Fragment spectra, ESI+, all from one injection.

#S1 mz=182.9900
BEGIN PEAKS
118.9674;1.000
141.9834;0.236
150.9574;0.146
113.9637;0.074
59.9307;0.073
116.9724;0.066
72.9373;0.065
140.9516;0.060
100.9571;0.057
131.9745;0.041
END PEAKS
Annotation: Reads as inorganic or metal-containing ion. Eluted at 246 s.

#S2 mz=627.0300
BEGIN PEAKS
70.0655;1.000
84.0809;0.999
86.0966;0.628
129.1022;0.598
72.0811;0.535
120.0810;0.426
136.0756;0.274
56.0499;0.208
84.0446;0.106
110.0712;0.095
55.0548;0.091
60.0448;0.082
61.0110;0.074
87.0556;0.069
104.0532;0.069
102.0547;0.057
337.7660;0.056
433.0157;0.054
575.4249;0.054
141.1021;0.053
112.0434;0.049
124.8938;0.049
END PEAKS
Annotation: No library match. No confident formula. Eluted at 253 s.

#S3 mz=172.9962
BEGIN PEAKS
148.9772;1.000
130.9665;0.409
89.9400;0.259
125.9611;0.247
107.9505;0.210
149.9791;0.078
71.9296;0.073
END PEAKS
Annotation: Reads as inorganic or metal-containing ion. Eluted at 255 s.

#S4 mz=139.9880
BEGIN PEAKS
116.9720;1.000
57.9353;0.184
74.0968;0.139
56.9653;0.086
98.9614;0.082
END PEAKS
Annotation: Reads as inorganic or metal-containing ion. Eluted at 263 s.

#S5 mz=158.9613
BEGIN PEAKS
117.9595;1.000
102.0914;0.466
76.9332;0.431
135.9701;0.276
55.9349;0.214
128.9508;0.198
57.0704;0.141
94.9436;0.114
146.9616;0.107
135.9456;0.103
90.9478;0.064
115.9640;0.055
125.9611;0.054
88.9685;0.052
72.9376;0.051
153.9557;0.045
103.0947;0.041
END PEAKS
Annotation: Reads as inorganic or metal-containing ion. Eluted at 276 s.

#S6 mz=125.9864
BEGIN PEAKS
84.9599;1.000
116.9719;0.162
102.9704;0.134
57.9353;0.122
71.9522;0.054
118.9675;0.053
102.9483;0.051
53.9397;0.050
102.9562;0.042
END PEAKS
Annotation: Reads as inorganic or metal-containing ion. Eluted at 263 s.

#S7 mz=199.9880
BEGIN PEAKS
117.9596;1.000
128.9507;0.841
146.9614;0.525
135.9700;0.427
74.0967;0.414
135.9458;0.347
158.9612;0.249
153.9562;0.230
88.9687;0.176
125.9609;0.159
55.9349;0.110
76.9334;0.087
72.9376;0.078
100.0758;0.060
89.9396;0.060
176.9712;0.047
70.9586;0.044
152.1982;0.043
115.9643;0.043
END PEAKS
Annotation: Reads as inorganic or metal-containing ion. Eluted at 264 s.

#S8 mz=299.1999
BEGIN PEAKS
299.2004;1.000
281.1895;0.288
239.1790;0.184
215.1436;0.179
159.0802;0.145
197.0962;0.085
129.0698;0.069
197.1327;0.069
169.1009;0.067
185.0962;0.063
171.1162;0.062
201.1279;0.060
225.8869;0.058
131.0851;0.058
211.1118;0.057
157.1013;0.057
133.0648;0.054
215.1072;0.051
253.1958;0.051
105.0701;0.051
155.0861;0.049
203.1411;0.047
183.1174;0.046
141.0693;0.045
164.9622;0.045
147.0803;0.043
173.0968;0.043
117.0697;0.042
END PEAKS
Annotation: [M+H-H2O]+ of C20H28O3; a weak lead is 15-deoxy-PGJ2, CCCCCC=CC=C1C(=O)C=CC1CC=CCCCC(=O)O or something close to it. Eluted at 271 s.
Assigned peaks: 299.2004: C20H27O2+ (precursor) | 281.1895: C20H25O+ (H2O lost) | 253.1958: C19H25+ (CH2O2 lost) | 239.1790: C18H23+ (C2H4O2 lost) | 215.1436: C15H19O+ (C5H8O lost) | 215.1072: C14H15O2+ (C6H12 lost) | 211.1118: C15H15O+ (C5H12O lost) | 201.1279: C14H17O+ (C6H10O lost) | 197.1327: C15H17+ | 197.0962: C14H13O+ | 185.0962: C13H13O+ | 183.1174: C14H15+ | 173.0968: C12H13O+ | 171.1162: C13H15+ | 169.1009: C13H13+ | 159.0802: C11H11O+ | 157.1013: C12H13+ | 155.0861: C12H11+ | 147.0803: C10H11O+ | 141.0693: C11H9+ | 133.0648: C9H9O+ | 131.0851: C10H11+ | 129.0698: C10H9+ | 117.0697: C9H9+ | 105.0701: C8H9+
Ranked candidates: 15-deoxy-PGJ2, CCCCCC=CC=C1C(=O)C=CC1CC=CCCCC(=O)O as [M+H-H2O]+ (0.49) | Prostaglandin J2, CCCCCC(O)C=CC1C(=O)C=CC1CC=CCCCC(=O)O as [M+H-2H2O]+ (0.17) | CCCCCC=CC=C1C(=O)CC(O)C1CC=CCCCC(=O)O as [M+H-2H2O]+ (0.07) | 15-deoxy-Delta(12,14)-prostaglandin A2, CCCCCC=CC=C1C=CC(=O)C1CC=CCCCC(=O)O as [M+H-H2O]+ (0.05) | other (0.22)

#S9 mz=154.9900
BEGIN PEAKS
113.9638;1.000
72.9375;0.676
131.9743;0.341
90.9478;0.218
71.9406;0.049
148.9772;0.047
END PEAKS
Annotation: Reads as inorganic or metal-containing ion. Eluted at 259 s.

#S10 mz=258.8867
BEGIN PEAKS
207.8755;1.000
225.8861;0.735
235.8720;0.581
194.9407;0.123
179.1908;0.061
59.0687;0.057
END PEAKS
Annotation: Reads as iron adduct ion (Fe2C4H5NO5+). Eluted at 255 s.

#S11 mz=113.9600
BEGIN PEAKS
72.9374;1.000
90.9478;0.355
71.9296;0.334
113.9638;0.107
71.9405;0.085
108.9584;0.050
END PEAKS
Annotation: Reads as inorganic or metal-containing ion. Eluted at 253 s.

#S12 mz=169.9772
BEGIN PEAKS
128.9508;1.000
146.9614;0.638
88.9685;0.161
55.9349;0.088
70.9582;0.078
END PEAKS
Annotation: Reads as inorganic or metal-containing ion. Eluted at 271 s.

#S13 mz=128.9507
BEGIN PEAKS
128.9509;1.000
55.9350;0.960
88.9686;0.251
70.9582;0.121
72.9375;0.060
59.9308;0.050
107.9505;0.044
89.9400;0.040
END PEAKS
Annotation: Reads as inorganic or metal-containing ion. Eluted at 272 s.

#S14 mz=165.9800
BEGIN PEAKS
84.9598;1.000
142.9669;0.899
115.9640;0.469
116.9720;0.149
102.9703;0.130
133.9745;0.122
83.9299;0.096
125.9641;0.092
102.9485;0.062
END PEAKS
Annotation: Reads as inorganic or metal-containing ion. Eluted at 243 s.

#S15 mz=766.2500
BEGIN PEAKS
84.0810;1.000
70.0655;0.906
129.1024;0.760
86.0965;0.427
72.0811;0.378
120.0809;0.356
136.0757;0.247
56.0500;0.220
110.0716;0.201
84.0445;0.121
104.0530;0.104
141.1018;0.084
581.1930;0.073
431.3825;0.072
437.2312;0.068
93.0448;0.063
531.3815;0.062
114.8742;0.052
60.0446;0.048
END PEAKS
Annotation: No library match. No confident formula. Eluted at 252 s.

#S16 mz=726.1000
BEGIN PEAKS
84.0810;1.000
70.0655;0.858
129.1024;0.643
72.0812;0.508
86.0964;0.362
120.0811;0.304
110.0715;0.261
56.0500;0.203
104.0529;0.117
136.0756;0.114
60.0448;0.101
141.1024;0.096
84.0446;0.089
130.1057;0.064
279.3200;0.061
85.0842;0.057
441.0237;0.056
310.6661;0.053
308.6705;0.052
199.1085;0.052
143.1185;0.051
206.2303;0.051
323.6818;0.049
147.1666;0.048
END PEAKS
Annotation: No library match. No confident formula. Eluted at 253 s.

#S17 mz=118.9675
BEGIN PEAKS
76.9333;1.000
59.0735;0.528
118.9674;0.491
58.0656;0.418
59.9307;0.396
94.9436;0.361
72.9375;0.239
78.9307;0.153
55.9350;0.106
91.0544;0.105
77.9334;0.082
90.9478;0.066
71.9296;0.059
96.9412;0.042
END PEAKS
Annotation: Reads as inorganic or metal-containing ion. Eluted at 263 s.

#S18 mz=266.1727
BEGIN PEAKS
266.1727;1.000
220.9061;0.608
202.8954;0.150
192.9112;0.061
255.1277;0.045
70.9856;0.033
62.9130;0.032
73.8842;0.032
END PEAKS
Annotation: Reads as inorganic or metal-containing ion. Eluted at 259 s.

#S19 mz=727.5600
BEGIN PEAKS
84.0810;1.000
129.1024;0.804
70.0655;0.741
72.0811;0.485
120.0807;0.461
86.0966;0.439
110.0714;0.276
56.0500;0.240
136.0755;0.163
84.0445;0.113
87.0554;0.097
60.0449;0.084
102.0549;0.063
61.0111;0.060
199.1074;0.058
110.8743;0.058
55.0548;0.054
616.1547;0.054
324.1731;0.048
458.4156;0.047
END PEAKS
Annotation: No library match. No confident formula. Eluted at 254 s.

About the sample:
Species: Mus musculus
Mass spectrometer: Q Exactive
Study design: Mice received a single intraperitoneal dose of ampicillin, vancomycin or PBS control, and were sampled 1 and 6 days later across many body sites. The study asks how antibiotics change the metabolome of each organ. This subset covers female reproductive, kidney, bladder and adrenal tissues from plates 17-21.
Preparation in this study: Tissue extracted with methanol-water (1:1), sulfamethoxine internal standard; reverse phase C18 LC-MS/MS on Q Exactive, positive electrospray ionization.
Material: bladder
Sex: female
Method: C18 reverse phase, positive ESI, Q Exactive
Extract: methanol-water (1:1)
Data set: ABX 3D Mouse Plates 17-21
MassIVE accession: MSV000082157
